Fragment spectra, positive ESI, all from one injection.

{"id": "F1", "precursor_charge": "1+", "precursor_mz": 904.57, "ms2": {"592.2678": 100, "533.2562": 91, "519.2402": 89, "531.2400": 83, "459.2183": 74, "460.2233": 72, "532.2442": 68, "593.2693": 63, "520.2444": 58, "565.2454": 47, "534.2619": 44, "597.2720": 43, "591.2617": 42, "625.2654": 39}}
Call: Ion C55H75N4O7+, likely [M+H]+ of C55H74N4O7; structure open. What was isolated is the M+1 isotope of that ion. Estimated probability 0.74. tR 630 s.

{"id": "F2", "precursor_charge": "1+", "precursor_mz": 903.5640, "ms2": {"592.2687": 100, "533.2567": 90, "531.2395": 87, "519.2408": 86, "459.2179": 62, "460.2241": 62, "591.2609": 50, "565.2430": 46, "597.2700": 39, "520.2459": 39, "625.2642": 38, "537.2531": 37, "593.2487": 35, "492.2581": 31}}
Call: Unknown. tR 625 s.

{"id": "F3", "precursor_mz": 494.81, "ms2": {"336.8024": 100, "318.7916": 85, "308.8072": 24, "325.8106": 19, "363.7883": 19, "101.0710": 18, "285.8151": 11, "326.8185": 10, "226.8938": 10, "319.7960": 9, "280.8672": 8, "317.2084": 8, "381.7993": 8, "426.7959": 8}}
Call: Reads as inorganic or metal-containing ion. Estimated probability 0.80. tR 619 s.

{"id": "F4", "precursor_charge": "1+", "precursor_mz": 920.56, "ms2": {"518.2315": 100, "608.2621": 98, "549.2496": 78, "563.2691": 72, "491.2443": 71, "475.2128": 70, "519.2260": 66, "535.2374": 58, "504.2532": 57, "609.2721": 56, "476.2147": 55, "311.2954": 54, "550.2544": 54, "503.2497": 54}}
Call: Ion C55H75N4O8+, likely [M+H]+ of C55H74N4O8; structure open. What was isolated is the M+1 isotope of that ion. Estimated probability 0.71. tR 634 s.

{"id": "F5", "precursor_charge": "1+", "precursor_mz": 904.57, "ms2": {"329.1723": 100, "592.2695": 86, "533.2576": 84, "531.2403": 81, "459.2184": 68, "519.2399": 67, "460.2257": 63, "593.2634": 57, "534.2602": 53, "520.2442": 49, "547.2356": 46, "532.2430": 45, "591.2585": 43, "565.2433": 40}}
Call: Ion C55H75N4O7+, likely [M+H]+ of C55H74N4O7; structure open. Class: Tetrapyrroles and derivatives. What was isolated is the M+1 isotope of that ion. Estimated probability 0.77. tR 633 s.

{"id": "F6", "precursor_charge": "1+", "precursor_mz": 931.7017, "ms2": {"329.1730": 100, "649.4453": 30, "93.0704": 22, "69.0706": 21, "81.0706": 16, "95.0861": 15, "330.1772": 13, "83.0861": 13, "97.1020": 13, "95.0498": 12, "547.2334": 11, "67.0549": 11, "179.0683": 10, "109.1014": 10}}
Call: By mass alone: 109.1014 C8H13+, 95.0861 C7H11+, 93.0704 C7H9+, 83.0861 C6H11+. tR 625 s.

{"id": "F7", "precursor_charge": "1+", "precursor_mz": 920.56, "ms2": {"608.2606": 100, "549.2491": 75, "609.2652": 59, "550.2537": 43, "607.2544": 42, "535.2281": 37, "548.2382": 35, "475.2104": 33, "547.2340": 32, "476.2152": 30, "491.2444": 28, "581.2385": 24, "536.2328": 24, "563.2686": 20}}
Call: Ion C55H75N4O8+, likely [M+H]+ of C55H74N4O8; structure open. What was isolated is the M+1 isotope of that ion. Estimated probability 0.74. tR 628 s.

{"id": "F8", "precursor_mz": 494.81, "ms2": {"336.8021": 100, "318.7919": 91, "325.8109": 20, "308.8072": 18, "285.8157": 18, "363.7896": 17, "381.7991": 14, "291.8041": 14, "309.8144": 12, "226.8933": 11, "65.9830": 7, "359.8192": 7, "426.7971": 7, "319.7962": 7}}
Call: Reads as inorganic or metal-containing ion. Estimated probability 0.80. tR 637 s.

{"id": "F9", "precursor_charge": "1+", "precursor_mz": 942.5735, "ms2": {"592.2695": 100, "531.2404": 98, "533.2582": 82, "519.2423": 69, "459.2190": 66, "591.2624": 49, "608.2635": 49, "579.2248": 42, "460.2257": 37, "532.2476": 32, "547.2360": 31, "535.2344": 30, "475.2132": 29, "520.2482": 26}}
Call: No confident match or formula. tR 629 s.

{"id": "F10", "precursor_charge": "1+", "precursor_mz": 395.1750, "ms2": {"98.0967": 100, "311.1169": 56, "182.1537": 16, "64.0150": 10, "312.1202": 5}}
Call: By mass alone: 98.0967 C6H12N+. tR 636 s.

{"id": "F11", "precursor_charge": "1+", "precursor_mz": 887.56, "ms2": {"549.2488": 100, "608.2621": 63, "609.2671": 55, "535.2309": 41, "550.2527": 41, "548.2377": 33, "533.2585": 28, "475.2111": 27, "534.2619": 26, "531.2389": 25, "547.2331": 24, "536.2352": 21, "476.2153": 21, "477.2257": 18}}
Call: Ion formula probably C55H73N4O6+. What was isolated is the M+2 isotope of that ion. Estimated probability 0.54. tR 628 s.

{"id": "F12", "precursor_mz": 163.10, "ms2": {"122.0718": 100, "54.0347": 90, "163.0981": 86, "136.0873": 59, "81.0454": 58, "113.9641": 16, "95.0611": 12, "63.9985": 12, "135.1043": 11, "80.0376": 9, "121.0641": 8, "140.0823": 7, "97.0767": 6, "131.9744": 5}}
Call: By mass alone: 136.0873 C7H10N3+, 122.0718 C6H8N3+. tR 626 s.

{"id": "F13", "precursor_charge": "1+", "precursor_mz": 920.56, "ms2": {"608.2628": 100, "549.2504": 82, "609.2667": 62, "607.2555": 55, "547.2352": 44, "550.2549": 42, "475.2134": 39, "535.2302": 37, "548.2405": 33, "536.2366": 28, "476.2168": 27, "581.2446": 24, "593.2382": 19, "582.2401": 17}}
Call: Ion C55H75N4O8+, likely [M+H]+ of C55H74N4O8; structure open. What was isolated is the M+1 isotope of that ion. Estimated probability 0.74. tR 631 s.

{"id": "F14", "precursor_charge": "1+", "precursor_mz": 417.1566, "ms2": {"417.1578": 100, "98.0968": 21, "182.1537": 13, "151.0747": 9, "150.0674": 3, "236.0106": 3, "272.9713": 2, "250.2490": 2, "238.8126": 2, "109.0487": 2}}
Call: By mass alone: 98.0968 C6H12N+. tR 636 s.

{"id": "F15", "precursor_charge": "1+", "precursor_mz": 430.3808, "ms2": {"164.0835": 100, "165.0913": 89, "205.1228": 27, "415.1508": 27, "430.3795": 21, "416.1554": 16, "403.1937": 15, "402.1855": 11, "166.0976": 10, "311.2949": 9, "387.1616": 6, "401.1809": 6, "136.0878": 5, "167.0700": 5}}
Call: By mass alone: 165.0913 C10H13O2+. tR 629 s.

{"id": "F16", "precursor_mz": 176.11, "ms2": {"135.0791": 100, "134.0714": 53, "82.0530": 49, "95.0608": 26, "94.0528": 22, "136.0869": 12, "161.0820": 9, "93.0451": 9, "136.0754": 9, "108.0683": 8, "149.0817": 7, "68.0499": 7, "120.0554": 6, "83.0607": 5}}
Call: No confident match or formula. tR 631 s.

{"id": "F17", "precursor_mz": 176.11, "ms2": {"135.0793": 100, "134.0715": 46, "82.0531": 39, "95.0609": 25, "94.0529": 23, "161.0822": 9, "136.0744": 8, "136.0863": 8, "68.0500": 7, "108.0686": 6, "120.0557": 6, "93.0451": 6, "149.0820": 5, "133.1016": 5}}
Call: Unknown. tR 635 s.

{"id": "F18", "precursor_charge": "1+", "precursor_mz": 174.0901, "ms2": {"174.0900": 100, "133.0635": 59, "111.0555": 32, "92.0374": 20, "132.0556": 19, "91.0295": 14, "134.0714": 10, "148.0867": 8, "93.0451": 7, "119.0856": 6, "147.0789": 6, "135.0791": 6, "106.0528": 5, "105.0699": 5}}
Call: By mass alone: 134.0714 C7H8N3+, 132.0556 C7H6N3+, 119.0856 C9H11+, 105.0699 C8H9+. tR 636 s.

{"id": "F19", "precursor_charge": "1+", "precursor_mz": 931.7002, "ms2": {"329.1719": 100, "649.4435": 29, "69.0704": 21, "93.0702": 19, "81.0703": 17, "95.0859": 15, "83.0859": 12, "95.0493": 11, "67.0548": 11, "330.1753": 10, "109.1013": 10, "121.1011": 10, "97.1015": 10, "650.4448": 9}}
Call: By mass alone: 109.1013 C8H13+, 97.1015 C7H13+, 95.0859 C7H11+, 95.0493 C6H7O+, 93.0702 C7H9+, 83.0859 C6H11+, 81.0703 C6H9+, 69.0704 C5H9+, 67.0548 C5H7+. tR 621 s.

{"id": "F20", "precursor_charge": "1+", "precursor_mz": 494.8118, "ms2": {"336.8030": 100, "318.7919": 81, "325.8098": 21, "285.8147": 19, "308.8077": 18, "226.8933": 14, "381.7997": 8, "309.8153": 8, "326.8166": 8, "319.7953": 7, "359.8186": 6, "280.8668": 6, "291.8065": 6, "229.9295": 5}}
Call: Reads as inorganic or metal-containing ion. Estimated probability 0.80. tR 630 s.

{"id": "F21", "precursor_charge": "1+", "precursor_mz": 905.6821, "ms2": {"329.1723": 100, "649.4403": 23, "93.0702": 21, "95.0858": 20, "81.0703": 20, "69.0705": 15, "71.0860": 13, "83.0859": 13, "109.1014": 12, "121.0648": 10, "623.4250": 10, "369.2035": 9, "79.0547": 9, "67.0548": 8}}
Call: By mass alone: 121.0648 C8H9O+, 109.1014 C8H13+, 95.0858 C7H11+, 93.0702 C7H9+, 83.0859 C6H11+, 81.0703 C6H9+, 79.0547 C6H7+, 71.0860 C5H11+, 69.0705 C5H9+, 67.0548 C5H7+. tR 634 s.

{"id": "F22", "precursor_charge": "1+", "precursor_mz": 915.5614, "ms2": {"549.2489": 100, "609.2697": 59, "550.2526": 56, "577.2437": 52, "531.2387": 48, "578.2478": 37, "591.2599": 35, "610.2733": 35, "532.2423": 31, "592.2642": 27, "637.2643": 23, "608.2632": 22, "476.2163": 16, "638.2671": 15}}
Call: Unknown. tR 624 s.

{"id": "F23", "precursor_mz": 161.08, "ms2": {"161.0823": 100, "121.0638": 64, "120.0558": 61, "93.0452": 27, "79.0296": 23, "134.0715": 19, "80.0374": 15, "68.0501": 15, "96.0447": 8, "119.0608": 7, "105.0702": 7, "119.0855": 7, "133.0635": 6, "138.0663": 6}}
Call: By mass alone: 96.0447 C5H6NO+, 93.0452 C5H5N2+, 79.0296 C4H3N2+. tR 623 s.

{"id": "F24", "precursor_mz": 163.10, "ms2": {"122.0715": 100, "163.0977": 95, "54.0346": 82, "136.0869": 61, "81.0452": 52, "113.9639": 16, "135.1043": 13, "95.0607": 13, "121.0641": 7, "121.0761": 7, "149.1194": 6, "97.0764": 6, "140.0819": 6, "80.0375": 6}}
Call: By mass alone: 122.0715 C6H8N3+, 95.0607 C5H7N2+, 81.0452 C4H5N2+. tR 622 s.

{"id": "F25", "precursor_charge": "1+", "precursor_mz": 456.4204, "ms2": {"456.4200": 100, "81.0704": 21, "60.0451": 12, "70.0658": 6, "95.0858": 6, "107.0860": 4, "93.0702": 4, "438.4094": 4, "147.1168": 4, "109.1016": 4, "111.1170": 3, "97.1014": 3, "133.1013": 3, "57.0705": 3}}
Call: By mass alone: 147.1168 C11H15+, 111.1170 C8H15+, 109.1016 C8H13+, 107.0860 C8H11+, 97.1014 C7H13+, 95.0858 C7H11+, 93.0702 C7H9+, 81.0704 C6H9+. tR 621 s.

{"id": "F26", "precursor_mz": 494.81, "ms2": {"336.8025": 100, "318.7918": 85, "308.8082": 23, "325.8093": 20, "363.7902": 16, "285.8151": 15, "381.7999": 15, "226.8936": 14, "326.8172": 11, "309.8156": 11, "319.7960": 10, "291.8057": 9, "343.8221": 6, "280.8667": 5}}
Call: Reads as inorganic or metal-containing ion. Estimated probability 0.80. tR 623 s.

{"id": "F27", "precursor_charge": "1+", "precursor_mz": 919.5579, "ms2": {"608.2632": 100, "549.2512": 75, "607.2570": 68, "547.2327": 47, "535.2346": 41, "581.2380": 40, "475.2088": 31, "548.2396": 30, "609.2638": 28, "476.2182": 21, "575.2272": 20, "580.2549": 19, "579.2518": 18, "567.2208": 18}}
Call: No confident match or formula. tR 622 s.

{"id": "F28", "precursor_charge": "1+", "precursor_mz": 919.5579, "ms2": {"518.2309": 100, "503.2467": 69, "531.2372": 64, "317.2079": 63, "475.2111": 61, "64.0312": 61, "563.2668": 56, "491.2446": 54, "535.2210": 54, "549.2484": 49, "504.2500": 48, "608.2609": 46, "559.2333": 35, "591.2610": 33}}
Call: Unknown. tR 636 s.

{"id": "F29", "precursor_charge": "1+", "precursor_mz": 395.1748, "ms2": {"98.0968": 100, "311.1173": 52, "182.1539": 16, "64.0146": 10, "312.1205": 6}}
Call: By mass alone: 98.0968 C6H12N+. tR 633 s.

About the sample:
Species: Euphorbiaceae
Acquired on: Q-Exactive Plus
Preparation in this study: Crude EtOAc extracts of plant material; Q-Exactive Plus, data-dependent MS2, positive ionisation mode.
Setting: New Caledonia
Method: Q-Exactive Plus, ddMS2, positive mode
Material: plant crude extract
Extract: ethyl acetate
Study: New Caledonian Euphorbiaceae part1
Keywords: euphorbiaceae, new-caledonia
